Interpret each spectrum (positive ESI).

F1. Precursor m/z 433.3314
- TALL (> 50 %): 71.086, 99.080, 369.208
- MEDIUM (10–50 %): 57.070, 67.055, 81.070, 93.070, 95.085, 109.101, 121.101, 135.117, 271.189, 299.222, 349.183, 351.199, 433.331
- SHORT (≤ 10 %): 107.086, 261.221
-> Ion formula probably C27H45O4+. Retention 542 s.
Fragment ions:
- 433.331 = C27H45O4+ (precursor)
- 299.222 = C17H31O4+
- 261.221 = C18H29O+
- 135.117 = C10H15+
- 121.101 = C9H13+
- 109.101 = C8H13+
- 107.086 = C8H11+
- 99.080 = C6H11O+
- 95.085 = C7H11+
- 93.070 = C7H9+
- 81.070 = C6H9+
- 71.086 = C5H11+
- 67.055 = C5H7+
- 57.070 = C4H9+

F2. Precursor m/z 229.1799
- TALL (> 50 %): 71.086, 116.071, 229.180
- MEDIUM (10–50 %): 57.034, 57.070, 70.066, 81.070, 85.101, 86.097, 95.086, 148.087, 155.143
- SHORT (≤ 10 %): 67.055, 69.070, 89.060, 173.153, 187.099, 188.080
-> By mass alone: 155.143 C10H19O+, 95.086 C7H11+, 89.060 C4H9O2+, 85.101 C6H13+, 81.070 C6H9+, 71.086 C5H11+, 69.070 C5H9+, 67.055 C5H7+, 57.070 C4H9+, 57.034 C3H5O+. Retention 549 s.

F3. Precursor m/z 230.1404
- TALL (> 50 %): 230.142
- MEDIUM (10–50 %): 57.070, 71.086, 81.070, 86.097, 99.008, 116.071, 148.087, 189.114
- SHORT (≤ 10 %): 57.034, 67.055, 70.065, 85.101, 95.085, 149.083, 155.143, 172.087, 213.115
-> The ion is C12H16N5+. A better scan would help confirm this. Retention 542 s.
Fragment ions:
- 230.142 = C12H16N5+ (precursor)
- 189.114 = C10H13N4+ (C2H3N lost)
- 172.087 = C10H10N3+ (C2H6N2 lost)
- 149.083 = C7H9N4+ (C5H7N lost)
- 148.087 = C8H10N3+ (C4H6N2 lost)
- 95.085 = C7H11+
- 86.097 = C5H12N+
- 85.101 = C6H13+
- 81.070 = C6H9+
- 71.086 = C5H11+
- 70.065 = C4H8N+
- 67.055 = C5H7+
- 57.070 = C4H9+

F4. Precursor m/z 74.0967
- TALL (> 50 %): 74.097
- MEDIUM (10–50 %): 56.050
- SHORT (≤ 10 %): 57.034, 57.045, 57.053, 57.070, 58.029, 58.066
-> Ion formula probably C4H12N+. Retention 548 s.

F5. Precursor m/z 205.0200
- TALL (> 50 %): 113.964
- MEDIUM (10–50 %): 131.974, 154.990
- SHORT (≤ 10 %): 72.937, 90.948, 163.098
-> Likely inorganic or metal-containing ion. Retention 548 s.

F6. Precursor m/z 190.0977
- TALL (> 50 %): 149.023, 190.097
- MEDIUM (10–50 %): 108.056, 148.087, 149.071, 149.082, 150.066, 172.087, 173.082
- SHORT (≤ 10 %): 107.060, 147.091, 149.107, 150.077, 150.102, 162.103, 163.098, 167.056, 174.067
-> Ion C10H12N3O+, likely [M+H]+ of C10H11N3O; structure open. Retention 541 s.

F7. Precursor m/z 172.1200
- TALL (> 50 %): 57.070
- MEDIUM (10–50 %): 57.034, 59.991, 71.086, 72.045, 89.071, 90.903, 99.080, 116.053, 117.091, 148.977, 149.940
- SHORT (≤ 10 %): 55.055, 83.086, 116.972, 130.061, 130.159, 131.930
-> By mass alone: 117.091 C6H13O2+, 99.080 C6H11O+, 89.071 C3H9N2O+. Retention 548 s.

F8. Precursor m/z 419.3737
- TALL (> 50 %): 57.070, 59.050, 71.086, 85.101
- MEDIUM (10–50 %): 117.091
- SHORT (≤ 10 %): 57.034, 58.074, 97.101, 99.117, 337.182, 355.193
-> Tentatively CCCCCCCCCCCCOCC(C)OCC(C)OCC(C)OCC(C)O or a related isomer (C24H50O5, [M+H]+). Class: Organooxygen compounds. Retention 544 s.
Fragment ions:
- 117.091 = C6H13O2+
- 99.117 = C7H15+
- 85.101 = C6H13+
- 71.086 = C5H11+
- 59.050 = C3H7O+
- 57.070 = C4H9+
Possible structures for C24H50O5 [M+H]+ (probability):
- CCCCCCCCCCCCOCC(C)OCC(C)OCC(C)OCC(C)O (0.55)
- 2-[2-[2-(2-dodecoxypropoxy)propoxy]propoxy]propan-1-ol, CCCCCCCCCCCCOC(C)COC(C)COC(C)COC(C)CO (0.20)
- something else (0.25)

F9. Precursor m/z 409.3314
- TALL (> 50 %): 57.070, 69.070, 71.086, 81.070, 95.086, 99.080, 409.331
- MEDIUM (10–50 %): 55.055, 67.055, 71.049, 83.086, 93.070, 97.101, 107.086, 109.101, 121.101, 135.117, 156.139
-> Ion C25H45O4+, likely [M+H-H2O]+ of C25H46O5; structure open. Class: Glycerolipids. Retention 550 s.
Fragment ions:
- 409.331 = C25H45O4+ (precursor)
- 135.117 = C10H15+
- 121.101 = C9H13+
- 109.101 = C8H13+
- 107.086 = C8H11+
- 99.080 = C6H11O+
- 97.101 = C7H13+
- 95.086 = C7H11+
- 93.070 = C7H9+
- 83.086 = C6H11+
- 81.070 = C6H9+
- 71.086 = C5H11+
- 71.049 = C4H7O+
- 69.070 = C5H9+
- 67.055 = C5H7+
- 57.070 = C4H9+
- 55.055 = C4H7+

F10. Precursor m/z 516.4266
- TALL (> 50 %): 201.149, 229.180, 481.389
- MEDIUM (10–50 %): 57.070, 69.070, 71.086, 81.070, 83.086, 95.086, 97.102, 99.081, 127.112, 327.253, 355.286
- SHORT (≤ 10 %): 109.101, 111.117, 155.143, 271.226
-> Ion C29H58NO6+, likely [M+NH4]+ of C29H54O6; structure open. Class: Glycerolipids. Retention 549 s.
Fragment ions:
- 481.389 = C29H53O5+ (H2O + NH3 lost)
- 355.286 = C21H39O4+
- 327.253 = C19H35O4+
- 271.226 = C16H31O3+
- 229.180 = C13H25O3+
- 201.149 = C11H21O3+
- 155.143 = C10H19O+
- 127.112 = C8H15O+
- 111.117 = C8H15+
- 109.101 = C8H13+
- 99.081 = C6H11O+
- 97.102 = C7H13+
- 95.086 = C7H11+
- 83.086 = C6H11+
- 81.070 = C6H9+
- 71.086 = C5H11+
- 69.070 = C5H9+
- 57.070 = C4H9+

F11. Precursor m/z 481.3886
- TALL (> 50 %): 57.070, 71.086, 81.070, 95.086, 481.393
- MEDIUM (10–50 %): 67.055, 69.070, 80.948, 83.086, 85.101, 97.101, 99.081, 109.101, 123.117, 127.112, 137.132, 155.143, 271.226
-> Ranked ion formulas (unconfirmed): C29H53O5+ (score 0.89, explains 95%). Under C29H53O5+: assigned ions: 271.226 C16H31O3+, 155.143 C10H19O+, 137.132 C10H17+, 127.112 C8H15O+, 123.117 C9H15+, 109.101 C8H13+, 99.081 C6H11O+, 97.101 C7H13+, 95.086 C7H11+, 85.101 C6H13+, 83.086 C6H11+, 81.070 C6H9+, 71.086 C5H11+, 69.070 C5H9+, 67.055 C5H7+, 57.070 C4H9+. Retention 549 s.

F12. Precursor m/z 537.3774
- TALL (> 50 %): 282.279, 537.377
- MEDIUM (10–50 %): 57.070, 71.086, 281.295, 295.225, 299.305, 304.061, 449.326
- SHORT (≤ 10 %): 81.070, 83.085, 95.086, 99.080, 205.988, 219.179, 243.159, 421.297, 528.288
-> By mass alone: 99.080 C6H11O+, 95.086 C7H11+, 83.085 C6H11+, 81.070 C6H9+, 71.086 C5H11+, 57.070 C4H9+. Retention 547 s.

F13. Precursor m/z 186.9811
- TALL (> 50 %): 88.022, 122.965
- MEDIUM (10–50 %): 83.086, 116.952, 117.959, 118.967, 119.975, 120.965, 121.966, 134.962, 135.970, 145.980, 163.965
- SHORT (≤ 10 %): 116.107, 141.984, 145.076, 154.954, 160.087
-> Likely inorganic or metal-containing ion. Retention 550 s.

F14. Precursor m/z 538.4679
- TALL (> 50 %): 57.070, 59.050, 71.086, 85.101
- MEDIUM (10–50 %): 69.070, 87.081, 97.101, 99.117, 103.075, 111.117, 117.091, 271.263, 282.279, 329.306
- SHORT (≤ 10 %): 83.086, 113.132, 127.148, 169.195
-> Tentatively CCCCCCCCCCCCCOCC(C)OCC(C)OCC(C)OCC(C)OCCOCCO or a related isomer (C29H60O7, [M+NH4]+). Retention 551 s.
Fragment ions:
- 282.279 = C18H36NO+
- 271.263 = C17H35O2+
- 169.195 = C12H25+
- 127.148 = C9H19+
- 117.091 = C6H13O2+
- 113.132 = C8H17+
- 111.117 = C8H15+
- 103.075 = C5H11O2+
- 99.117 = C7H15+
- 97.101 = C7H13+
- 87.081 = C5H11O+
- 85.101 = C6H13+
- 83.086 = C6H11+
- 71.086 = C5H11+
- 69.070 = C5H9+
- 59.050 = C3H7O+
- 57.070 = C4H9+

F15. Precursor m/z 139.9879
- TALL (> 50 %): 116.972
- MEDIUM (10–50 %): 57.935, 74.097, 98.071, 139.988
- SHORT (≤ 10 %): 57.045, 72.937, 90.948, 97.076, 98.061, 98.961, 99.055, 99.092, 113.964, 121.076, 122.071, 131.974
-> Likely nickel adduct ion: NiC4H6N2+. Retention 544 s.

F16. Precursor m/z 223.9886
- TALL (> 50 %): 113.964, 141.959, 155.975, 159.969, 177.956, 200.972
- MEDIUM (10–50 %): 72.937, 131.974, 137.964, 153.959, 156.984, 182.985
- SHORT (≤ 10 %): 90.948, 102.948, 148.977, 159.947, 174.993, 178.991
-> Likely inorganic or metal-containing ion. Retention 547 s.

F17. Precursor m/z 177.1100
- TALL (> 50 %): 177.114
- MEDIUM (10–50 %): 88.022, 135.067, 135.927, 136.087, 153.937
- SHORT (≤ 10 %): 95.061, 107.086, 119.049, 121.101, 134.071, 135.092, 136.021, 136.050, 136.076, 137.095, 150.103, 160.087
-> By mass alone: 95.061 C5H7N2+. Retention 541 s.

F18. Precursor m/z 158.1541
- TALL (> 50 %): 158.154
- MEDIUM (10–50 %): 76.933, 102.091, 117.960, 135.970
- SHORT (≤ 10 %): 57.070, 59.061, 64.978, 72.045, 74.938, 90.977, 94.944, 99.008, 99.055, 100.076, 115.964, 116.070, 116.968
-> Ion C9H20NO+, likely [M+H]+ of C9H19NO; structure open. Retention 543 s.

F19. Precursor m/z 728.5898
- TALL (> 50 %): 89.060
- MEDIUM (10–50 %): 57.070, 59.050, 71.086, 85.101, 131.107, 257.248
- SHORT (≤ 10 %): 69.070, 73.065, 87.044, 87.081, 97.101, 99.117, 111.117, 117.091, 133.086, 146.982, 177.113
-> Tentatively CCCCCCCCCCCCCCCCCCOCCOCCOCCOCCOCCOCCOCCOCCOCCOCCO or a related isomer (C38H78O11, [M+NH4]+). Class: Organooxygen compounds. Retention 548 s.
Fragment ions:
- 257.248 = C16H33O2+
- 131.107 = C7H15O2+
- 117.091 = C6H13O2+
- 111.117 = C8H15+
- 99.117 = C7H15+
- 97.101 = C7H13+
- 87.044 = C4H7O2+
- 85.101 = C6H13+
- 73.065 = C4H9O+
- 71.086 = C5H11+
- 69.070 = C5H9+
- 59.050 = C3H7O+
- 57.070 = C4H9+
Possible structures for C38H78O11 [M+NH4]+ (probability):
- CCCCCCCCCCCCCCCCCCOCCOCCOCCOCCOCCOCCOCCOCCOCCOCCO (0.67)
- something else (0.33)

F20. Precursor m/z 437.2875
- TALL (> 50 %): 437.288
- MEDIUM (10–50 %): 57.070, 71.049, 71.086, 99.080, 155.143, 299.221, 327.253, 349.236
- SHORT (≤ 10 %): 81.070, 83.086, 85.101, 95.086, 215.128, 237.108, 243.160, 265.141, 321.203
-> Ion formula probably C23H42NaO6+. Retention 547 s.
Fragment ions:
- 437.288 = C23H42NaO6+ (precursor)
- 327.253 = C19H35O4+
- 321.203 = C17H30NaO4+
- 299.221 = C17H31O4+
- 265.141 = C13H22NaO4+
- 243.160 = C13H23O4+
- 215.128 = C11H19O4+
- 155.143 = C10H19O+
- 99.080 = C6H11O+
- 95.086 = C7H11+
- 85.101 = C6H13+
- 83.086 = C6H11+
- 81.070 = C6H9+
- 71.086 = C5H11+
- 71.049 = C4H7O+
- 57.070 = C4H9+

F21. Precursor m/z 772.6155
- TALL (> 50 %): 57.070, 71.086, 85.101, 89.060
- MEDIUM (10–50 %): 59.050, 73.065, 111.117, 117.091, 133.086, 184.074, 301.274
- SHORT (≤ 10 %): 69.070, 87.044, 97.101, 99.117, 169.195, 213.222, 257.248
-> By mass alone: 169.195 C12H25+, 133.086 C6H13O3+, 117.091 C6H13O2+, 111.117 C8H15+, 99.117 C7H15+, 97.101 C7H13+, 89.060 C4H9O2+, 87.044 C4H7O2+, 85.101 C6H13+, 73.065 C4H9O+, 71.086 C5H11+, 69.070 C5H9+, 59.050 C3H7O+, 57.070 C4H9+. Often a marker: 133.086 (polyethylene glycol unit), 89.060 (polyethylene glycol unit); isomers are possible. Retention 546 s.

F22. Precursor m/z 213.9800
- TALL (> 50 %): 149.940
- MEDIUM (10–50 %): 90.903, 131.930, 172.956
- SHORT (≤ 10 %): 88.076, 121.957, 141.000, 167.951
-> Likely inorganic or metal-containing ion. Retention 545 s.

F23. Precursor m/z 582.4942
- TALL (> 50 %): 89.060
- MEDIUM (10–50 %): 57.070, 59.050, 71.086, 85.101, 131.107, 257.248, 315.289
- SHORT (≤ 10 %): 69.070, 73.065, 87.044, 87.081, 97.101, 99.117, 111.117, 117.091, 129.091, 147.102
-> Ion C31H68NO8+, likely [M+NH4]+ of C31H64O8; structure open. Class: Organooxygen compounds. Retention 546 s.
Fragment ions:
- 315.289 = C19H39O3+
- 257.248 = C16H33O2+
- 147.102 = C7H15O3+
- 131.107 = C7H15O2+
- 97.101 = C7H13+
- 87.044 = C4H7O2+
- 85.101 = C6H13+
- 73.065 = C4H9O+
- 71.086 = C5H11+
- 59.050 = C3H7O+
- 57.070 = C4H9+
Possible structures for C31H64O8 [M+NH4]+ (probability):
- CCCCCCCCCCCCOCC(C)OCC(C)OCC(C)OCC(C)OCC(C)OCCOCCO (0.09)
- CCCCCCCCCCCCCOCC(C)OCC(C)OCC(C)OCC(C)OCCOCCOCCO (0.04)
- something else (0.87)

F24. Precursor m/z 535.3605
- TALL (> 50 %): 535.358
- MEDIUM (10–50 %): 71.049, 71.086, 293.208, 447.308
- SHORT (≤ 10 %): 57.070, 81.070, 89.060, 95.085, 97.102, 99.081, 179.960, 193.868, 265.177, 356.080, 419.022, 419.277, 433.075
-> Ranked ion formulas (unconfirmed): C29H52NaO7+ (score 0.48, explains 76%). By mass alone: 99.081 C6H11O+, 97.102 C7H13+, 95.085 C7H11+, 89.060 C4H9O2+, 81.070 C6H9+, 71.086 C5H11+, 71.049 C4H7O+, 57.070 C4H9+. Retention 551 s.

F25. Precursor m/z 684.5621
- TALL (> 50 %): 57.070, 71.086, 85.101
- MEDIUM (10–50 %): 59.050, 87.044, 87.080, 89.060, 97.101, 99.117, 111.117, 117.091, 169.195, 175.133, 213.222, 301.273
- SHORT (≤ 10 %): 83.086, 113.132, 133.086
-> Ion C36H78NO10+, likely [M+NH4]+ of C36H74O10; structure open. Class: Organooxygen compounds. Retention 551 s.
Fragment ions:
- 301.273 = C18H37O3+
- 213.222 = C14H29O+
- 175.133 = C9H19O3+
- 169.195 = C12H25+
- 117.091 = C6H13O2+
- 113.132 = C8H17+
- 111.117 = C8H15+
- 99.117 = C7H15+
- 97.101 = C7H13+
- 87.080 = C5H11O+
- 87.044 = C4H7O2+
- 85.101 = C6H13+
- 83.086 = C6H11+
- 71.086 = C5H11+
- 59.050 = C3H7O+
- 57.070 = C4H9+
Possible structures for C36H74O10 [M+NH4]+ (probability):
- CCCCCCCCCCCCOCC(C)OCC(C)OCC(C)OCC(C)OCC(C)OCC(C)OCCOCCOCCO (0.23)
- CCCCCCCCCCCCCCCCCCOCCOCCOCCOCCOCCOCCOCCOCCOCCO (0.06)
- CCCCCCCCCCCCCCOCC(C)OCC(C)OCC(C)OCC(C)OCCOCCOCCOCCOCCO (0.04)
- something else (0.67)

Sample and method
Source given for the study: food fermentation metagenome
MS platform: Q Exactive
Preparation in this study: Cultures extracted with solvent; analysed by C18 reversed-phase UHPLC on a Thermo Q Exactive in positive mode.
Method: C18 RP-UHPLC positive, Q Exactive
Study: cheese cultures - Jan 2018
